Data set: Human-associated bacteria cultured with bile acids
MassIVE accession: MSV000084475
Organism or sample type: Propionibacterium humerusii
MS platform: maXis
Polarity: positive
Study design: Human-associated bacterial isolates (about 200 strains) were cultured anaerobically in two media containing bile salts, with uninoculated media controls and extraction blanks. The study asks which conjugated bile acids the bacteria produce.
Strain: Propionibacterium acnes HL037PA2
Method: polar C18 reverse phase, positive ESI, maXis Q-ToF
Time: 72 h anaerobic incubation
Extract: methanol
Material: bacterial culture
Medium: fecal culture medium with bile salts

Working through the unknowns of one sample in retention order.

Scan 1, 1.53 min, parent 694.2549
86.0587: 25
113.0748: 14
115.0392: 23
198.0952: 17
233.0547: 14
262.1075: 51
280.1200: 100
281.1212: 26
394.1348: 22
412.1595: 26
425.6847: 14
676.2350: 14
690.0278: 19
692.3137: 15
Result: Ion formula probably C29H44NO18+. A better scan would help confirm this.

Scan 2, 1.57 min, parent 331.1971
82.0667: 21
84.0436: 33 = C4H6NO+
84.0810: 60 = C5H10N+
86.0978: 30
129.1021: 100 = C6H13N2O+
130.0648: 19 = C9H8N+
130.1009: 21
132.1023: 27 = C6H14NO2+ (loss of C8H13N3O3)
157.0977: 28 = C7H13N2O2+ (loss of C7H14N2O3)
159.0910: 23 = C10H11N2+ (loss of C4H16N2O5)
167.1162: 20
169.0968: 36 = C8H13N2O2+ (loss of C6H14N2O3)
175.1091: 48
186.1226: 25 = C8H16N3O2+ (loss of C6H11NO3)
Result: Ion formula probably C14H27N4O5+. A better scan would help confirm this.
Chance of each structure for C14H26N4O5 [M+H]+: Leu-Gln-Ala, CC(C)CC(N)C(=O)NC(CCC(N)=O)C(=O)NC(C)C(=O)O (0.11); Ile-Gln-Ala, CCC(C)C(N)C(=O)NC(CCC(N)=O)C(=O)NC(C)C(=O)O (0.05); Ala-Gln-Ile, CCC(C)C(NC(=O)C(CCC(N)=O)NC(=O)C(C)N)C(=O)O (0.03); something else (0.81)

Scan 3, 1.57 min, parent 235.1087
84.0600: 12
84.0811: 22 = C5H10N+ (loss of C7H5NO3)
107.0488: 100 = C7H7O+ (loss of C5H8N2O2)
120.0783: 13
129.1038: 24
134.0644: 10
136.0761: 25 = C8H10NO+ (loss of C4H5NO2)
156.0774: 11
178.9179: 10
180.1245: 10
185.0951: 11
193.1328: 13
198.9400: 11
224.1940: 11
Result: Ion formula probably C12H15N2O3+.

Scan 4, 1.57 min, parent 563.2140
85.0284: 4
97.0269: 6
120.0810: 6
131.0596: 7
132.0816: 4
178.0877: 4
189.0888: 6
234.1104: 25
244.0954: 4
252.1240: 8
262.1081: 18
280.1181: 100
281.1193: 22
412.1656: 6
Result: By mass alone: 131.0596 C8H7N2+, 120.0810 C8H10N+.

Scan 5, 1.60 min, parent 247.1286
84.0447: 6 = C4H6NO+ (loss of C6H13NO4)
84.0799: 9 = C5H10N+ (loss of C5H9NO5)
86.0965: 100 = C5H12N+ (loss of C5H7NO5)
88.9913: 6
110.0570: 8
110.0712: 14
112.1136: 6
120.0780: 11
132.1070: 8
138.0906: 7 = C8H12NO+ (loss of C2H7NO4)
155.1182: 12 = C8H15N2O+ (loss of C2H4O4)
161.0117: 8
179.0200: 7
192.0784: 6
Result: Ion C10H19N2O5+, likely [M+H]+ of C10H18N2O5; structure open. Likely class: Carboxylic acids and derivatives.
Chance of each structure for C10H18N2O5 [M+H]+: Ile-Asp, CCC(C)C(N)C(=O)NC(CC(=O)O)C(=O)O (0.04); aspartylleucine, CC(C)CC(NC(=O)C(N)CC(=O)O)C(=O)O (0.04); Leu-Asp, CC(C)CC(N)C(=O)NC(CC(=O)O)C(=O)O (0.03); something else (0.89)

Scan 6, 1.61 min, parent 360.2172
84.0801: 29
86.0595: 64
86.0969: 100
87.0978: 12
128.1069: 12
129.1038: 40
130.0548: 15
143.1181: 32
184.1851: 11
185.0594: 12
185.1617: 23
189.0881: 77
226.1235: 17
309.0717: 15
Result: Ion formula probably C21H30NO4+. Much of the strong signal is not assigned to this ion.

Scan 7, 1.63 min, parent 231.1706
84.0421: 4
84.0813: 19 = C5H10N+ (loss of C6H13NO3)
86.0964: 100 = C5H12N+ (loss of C6H11NO3)
103.0541: 10 = C8H7+ (loss of C3H16N2O3)
110.0700: 12
112.0891: 5
118.9427: 6
120.0192: 4
120.0873: 4
121.0279: 4 = C7H5O2+ (loss of C4H18N2O)
127.0841: 4
155.0815: 4
185.1281: 4 = C9H17N2O2+ (loss of C2H6O)
188.1183: 4
Result: Ion C11H23N2O3+, likely [M+H]+ of C11H22N2O3; structure open. Likely class: Carboxylic acids and derivatives.

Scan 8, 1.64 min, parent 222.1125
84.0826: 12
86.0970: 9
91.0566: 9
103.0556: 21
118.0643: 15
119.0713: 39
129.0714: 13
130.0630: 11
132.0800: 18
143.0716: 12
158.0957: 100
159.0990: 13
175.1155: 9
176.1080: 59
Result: Ion C12H16NO3+, likely [M+H]+ of C12H15NO3; structure open.

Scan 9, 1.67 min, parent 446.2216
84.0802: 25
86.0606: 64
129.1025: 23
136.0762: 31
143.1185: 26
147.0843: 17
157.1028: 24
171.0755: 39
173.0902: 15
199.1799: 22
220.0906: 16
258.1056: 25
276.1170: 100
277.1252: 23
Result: Tentative formulas, best first: C22H32N5O3S+ 0.08. By mass alone: 171.0755 C7H11N2O3+, 143.1185 C7H15N2O+, 136.0762 C8H10NO+, 129.1025 C6H13N2O+, 86.0606 C4H8NO+, 84.0802 C5H10N+.

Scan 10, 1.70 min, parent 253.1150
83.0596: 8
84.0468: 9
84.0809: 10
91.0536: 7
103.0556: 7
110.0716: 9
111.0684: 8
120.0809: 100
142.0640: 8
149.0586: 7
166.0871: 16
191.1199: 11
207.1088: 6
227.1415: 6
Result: By mass alone: 84.0809 C5H10N+, 83.0596 C4H7N2+.

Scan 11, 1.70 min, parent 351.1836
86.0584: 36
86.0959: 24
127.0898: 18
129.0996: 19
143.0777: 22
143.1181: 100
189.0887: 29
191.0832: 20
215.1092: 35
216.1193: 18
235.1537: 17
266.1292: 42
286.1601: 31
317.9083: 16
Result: Ion formula probably C19H28ClN2O2+. A better scan would help confirm this. Much of the strong signal is not assigned to this ion.

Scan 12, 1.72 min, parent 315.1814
84.0803: 25 = C5H10N+
86.0951: 15
112.0887: 16
130.0647: 100 = C9H8N+ (loss of C8H15N3O2)
131.0664: 18
159.0927: 16
167.0876: 17
169.0977: 45 = C8H13N2O2+ (loss of C9H10N2)
170.0591: 17 = C11H8NO+ (loss of C6H15N3O)
173.1272: 13
186.1264: 15 = C13H16N+ (loss of C4H7N3O2)
201.1216: 12
288.2007: 12
298.1538: 26 = C17H20N3O2+ (loss of NH3)
Result: Ion C17H23N4O2+, likely [M+H]+ of C17H22N4O2; structure open.

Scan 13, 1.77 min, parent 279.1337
84.0814: 39 = C5H10N+ (loss of C9H9NO4)
86.0990: 8
87.0574: 10
91.0548: 63 = C7H7+ (loss of C7H12N2O4)
98.0218: 11
110.0720: 8
116.0691: 27
118.0626: 8
119.0487: 14 = C8H7O+ (loss of C6H12N2O3)
120.0851: 13
129.1003: 13
136.0755: 100 = C8H10NO+ (loss of C6H9NO3)
137.0799: 13
172.0765: 10 = C11H10NO+ (loss of C3H9NO3)
Result: Ion C14H19N2O4+, likely [M+H]+ of C14H18N2O4; structure open. Likely class: Carboxylic acids and derivatives.

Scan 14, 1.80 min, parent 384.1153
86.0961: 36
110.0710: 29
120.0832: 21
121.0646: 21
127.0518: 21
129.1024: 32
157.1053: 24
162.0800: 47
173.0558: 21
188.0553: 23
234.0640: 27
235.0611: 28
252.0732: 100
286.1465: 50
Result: [M+H]+ of C14H17N5O8; best candidate, uncertain: S-N6-succinyladenosine, O=C(O)CC(Nc1ncnc2c1ncn2C1OC(CO)C(O)C1O)C(=O)O.

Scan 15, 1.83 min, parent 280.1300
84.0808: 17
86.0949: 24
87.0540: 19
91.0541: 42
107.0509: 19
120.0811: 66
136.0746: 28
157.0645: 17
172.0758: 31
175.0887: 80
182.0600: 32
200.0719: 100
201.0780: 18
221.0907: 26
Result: Ion formula probably C13H18N3O4+.

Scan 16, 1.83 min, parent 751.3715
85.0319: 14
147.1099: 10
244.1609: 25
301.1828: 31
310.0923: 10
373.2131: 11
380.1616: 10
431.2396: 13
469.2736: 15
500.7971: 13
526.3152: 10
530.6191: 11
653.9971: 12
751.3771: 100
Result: Unassigned.

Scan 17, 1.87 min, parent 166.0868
77.0393: 8 = C6H5+ phenyl
84.9600: 94
91.0539: 11 = C7H7+ benzyl/tropylium
93.0694: 15 = C7H9+ from *Cc1ccccc1
103.0546: 100 = C8H7+ (loss of CH5NO2)
107.0480: 13
111.9396: 7
111.9677: 10
119.0742: 9
120.0560: 16 = C8H8O+•
120.0798: 83 = C8H10N+ phenylalanine immonium
121.0644: 8 = C8H9O+ (loss of CH3NO)
124.0880: 8
131.0498: 7 = C9H7O+ (loss of H2O + NH3)
Result: Likely Phenylalanine, NC(Cc1ccccc1)C(=O)O (C9H11NO2, [M+H]+). A better scan would help confirm this.
Chance of each structure for C9H11NO2 [M+H]+: Phenylalanine, NC(Cc1ccccc1)C(=O)O (0.74); something else (0.26)

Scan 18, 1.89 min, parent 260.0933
84.0814: 21
93.0701: 10 = C7H9+ (loss of C7H5NO4)
103.0532: 18 = C8H7+ (loss of C6H7NO4)
110.0627: 9
115.9806: 10
121.0637: 100 = C8H9O+ (loss of C6H5NO3)
130.0705: 11
140.0415: 10
155.1147: 12
189.0082: 9
216.0242: 11
225.1804: 10
228.0708: 9
256.8924: 9
Result: Ion formula probably C14H14NO4+. A better scan would help confirm this.

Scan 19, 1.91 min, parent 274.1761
84.0811: 25 = C5H10N+ (loss of C7H14N2O4)
86.0956: 14 = C5H12N+ (loss of C7H12N2O4)
96.0869: 8
114.0585: 6
129.1015: 100 = C6H13N2O+ (loss of C6H11NO3)
130.0967: 7 = C5H12N3O+ (loss of C7H12O3)
136.0781: 10
136.9285: 9
143.1068: 7 = C8H15O2+ (loss of C4H9N3O2)
158.0907: 9
183.1491: 8 = C10H19N2O+ (loss of C2H5NO3)
185.1518: 8
217.1538: 9 = C10H21N2O3+ (loss of C2H3NO)
227.1192: 11
Result: Ion C12H24N3O4+, likely [M+H]+ of C12H23N3O4; structure open. A better scan would help confirm this.
Chance of each structure for C12H23N3O4 [M+H]+: Gly-Val-Val, CC(C)C(NC(=O)C(NC(=O)CN)C(C)C)C(=O)O (0.15); something else (0.85)

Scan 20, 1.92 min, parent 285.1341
83.0588: 9
84.0811: 28 = C5H10N+
95.0626: 10
110.0709: 100 = C5H8N3+ (loss of C10H9NO2)
112.0866: 9 = C5H10N3+ (loss of C10H7NO2)
116.0686: 11
120.0802: 48 = C8H10N+ (loss of C7H7N3O2)
129.1023: 11
133.0686: 9
166.0225: 12
166.0602: 32 = C7H8N3O2+ (loss of C8H9N)
212.1173: 30 = C13H14N3+ (loss of C2H3NO2)
268.1104: 10
285.1342: 10 = C15H17N4O2+ (precursor)
Result: Ion formula probably C15H17N4O2+.
Chance of each structure for C15H16N4O2 [M+H]+: CYCLO(-HIS-PHE), O=C1NC(Cc2cnc[nH]2)C(=O)NC1Cc1ccccc1 (0.15); something else (0.85)

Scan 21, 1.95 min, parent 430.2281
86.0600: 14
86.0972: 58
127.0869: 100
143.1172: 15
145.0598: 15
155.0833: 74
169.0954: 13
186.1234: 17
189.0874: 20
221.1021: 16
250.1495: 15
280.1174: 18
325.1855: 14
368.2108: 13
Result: By mass alone: 145.0598 C5H9N2O3+, 127.0869 C6H11N2O+, 86.0972 C5H12N+, 86.0600 C4H8NO+.

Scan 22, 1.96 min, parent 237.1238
82.0666: 7
84.0803: 23 = C5H10N+ (loss of C7H7NO3)
97.0773: 8
111.0506: 6
120.0816: 100 = C8H10N+ (loss of C4H7NO3)
121.0863: 7
139.0487: 6
156.0839: 7
166.0860: 24 = C9H12NO2+ (loss of C3H5NO)
170.9131: 13
183.9114: 7
203.9165: 9
213.0927: 6
218.0905: 7
Result: Ion C12H17N2O3+, likely [M+H]+ of C12H16N2O3; structure open. Likely class: Carboxylic acids and derivatives.
Chance of each structure for C12H16N2O3 [M+H]+: Ala-phe, CC(N)C(=O)NC(Cc1ccccc1)C(=O)O (0.23); beta-Ala-Phe, NCCC(=O)NC(Cc1ccccc1)C(=O)O (0.22); something else (0.55)

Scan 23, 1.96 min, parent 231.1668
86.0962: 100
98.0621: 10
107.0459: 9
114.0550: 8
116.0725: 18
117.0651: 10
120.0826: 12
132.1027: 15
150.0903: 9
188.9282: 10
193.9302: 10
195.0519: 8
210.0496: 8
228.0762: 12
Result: Unassigned.

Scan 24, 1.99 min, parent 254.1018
84.0798: 9 = C5H10N+ (loss of C7H6O5)
91.0550: 16 = C7H7+ (loss of C5H9NO5)
94.0277: 37 = C5H4NO+ (loss of C7H12O4)
108.0482: 8
112.0388: 72 = C5H6NO2+ (loss of C7H10O3)
117.8681: 12
120.0775: 7
122.0217: 51
123.9372: 9
136.0703: 11
140.0353: 100
144.0789: 12
162.0993: 8
242.1063: 8
Result: Ion formula probably C12H16NO5+.

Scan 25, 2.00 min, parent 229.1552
84.0795: 15
84.9603: 10
85.0396: 10 = C3H5N2O+ (loss of C8H16O2)
86.0963: 80 = C5H12N+ (loss of C6H9NO3)
97.0636: 9
110.0737: 16
113.1056: 11
116.0701: 100 = C5H10NO2+ (loss of C6H11NO)
118.0169: 10
132.1065: 9
138.9640: 9
141.1030: 21 = C7H13N2O+ (loss of C4H8O2)
147.9101: 10
163.9391: 9
Result: Ion C11H21N2O3+, likely [M+H]+ of C11H20N2O3; structure open. Likely class: Carboxylic acids and derivatives.

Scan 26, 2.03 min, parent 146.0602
79.0576: 6
84.0408: 5
89.0398: 6
91.0536: 100 = C7H7+ (loss of C2HNO)
104.0090: 6
109.0639: 7
115.0550: 27
116.0586: 9
117.0584: 56
118.0644: 80 = C8H8N+ (loss of CO)
119.0686: 11
128.0544: 7
143.0715: 18
144.0801: 62
Result: Ion formula C9H8NO+; adduct and structure open. Likely class: Indoles and derivatives. A better scan would help confirm this.

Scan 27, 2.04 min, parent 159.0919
90.9485: 12
105.0714: 10
113.9611: 9
115.0535: 27 = C9H7+ (loss of CH4N2)
116.0480: 23
117.0563: 37 = C8H7N+•
118.0641: 11 = C8H8N+ (loss of C2H3N)
130.0650: 80 = C9H8N+ (loss of CH3N)
131.0701: 9
132.0815: 100 = C9H10N+ (loss of HCN)
139.0273: 11
142.0645: 29 = C10H8N+ (loss of NH3)
143.0723: 15 = C10H9N+•
159.0904: 40 = C10H11N2+ (precursor)
Result: Ion C10H11N2+, likely [M+H]+ of C10H10N2; structure open.
Chance of each structure: 1,2,3,4-tetrahydropyrrolo[2,3-b]indole, c1ccc2c3c([nH]c2c1)NCC3 as [M+H]+ (0.19); 2-amino-1-(1H-indol-3-yl)ethanol, NCC(O)c1c[nH]c2ccccc12 as [M+H-H2O]+ (0.03); something else (0.78)

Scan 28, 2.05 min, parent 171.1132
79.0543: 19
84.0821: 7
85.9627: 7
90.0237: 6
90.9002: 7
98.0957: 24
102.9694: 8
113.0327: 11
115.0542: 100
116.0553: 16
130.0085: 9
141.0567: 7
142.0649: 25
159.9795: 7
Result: Ion formula probably C8H15N2O2+. Much of the strong signal is not assigned to this ion.

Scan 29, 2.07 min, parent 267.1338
86.0959: 8 = C5H12N+ (loss of C8H7NO4)
107.0494: 6 = C7H7O+ (loss of C6H12N2O3)
118.0649: 17 = C8H8N+ (loss of C5H11NO4)
120.0808: 100 = C8H10N+ (loss of C5H9NO4)
141.1007: 6
146.0593: 17 = C9H8NO+ (loss of C4H11NO3)
154.9512: 7
157.1094: 9
166.0920: 9
177.1013: 6 = C10H13N2O+ (loss of C3H6O3)
183.1496: 18 = C10H19N2O+ (loss of C3O3)
188.0684: 7
203.1231: 8
211.1467: 8
Result: Ion C13H19N2O4+, likely [M+H]+ of C13H18N2O4; structure open. Likely class: Carboxylic acids and derivatives.
